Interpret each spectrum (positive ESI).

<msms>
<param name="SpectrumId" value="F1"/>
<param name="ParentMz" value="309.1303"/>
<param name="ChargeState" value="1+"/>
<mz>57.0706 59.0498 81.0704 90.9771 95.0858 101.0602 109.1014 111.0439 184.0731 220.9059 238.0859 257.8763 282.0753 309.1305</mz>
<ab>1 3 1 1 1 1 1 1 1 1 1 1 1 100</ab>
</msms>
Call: Small ions: 109.1014 C8H13+, 101.0602 C5H9O2+, 95.0858 C7H11+, 81.0704 C6H9+, 59.0498 C3H7O+, 57.0706 C4H9+. RT = 6.0 min

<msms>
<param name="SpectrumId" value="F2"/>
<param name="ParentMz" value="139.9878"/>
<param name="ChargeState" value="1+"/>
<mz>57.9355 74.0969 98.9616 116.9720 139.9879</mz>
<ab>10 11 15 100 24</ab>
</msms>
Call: Reads as inorganic or metal-containing ion. This scan alone may not settle the call. (p = 0.78). RT = 6.1 min

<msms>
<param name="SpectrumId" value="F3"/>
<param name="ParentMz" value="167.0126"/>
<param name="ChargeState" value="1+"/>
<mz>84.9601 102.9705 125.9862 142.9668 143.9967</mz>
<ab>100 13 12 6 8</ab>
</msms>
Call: Reads as inorganic or metal-containing ion. (p = 0.80). RT = 6.1 min

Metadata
Mass spectrometer: Q Exactive
Preparation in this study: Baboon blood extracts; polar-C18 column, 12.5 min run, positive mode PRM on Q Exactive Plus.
Run type: standard
Method: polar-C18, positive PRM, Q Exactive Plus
Study: Massive UTEP BB Pos PRM 04192019
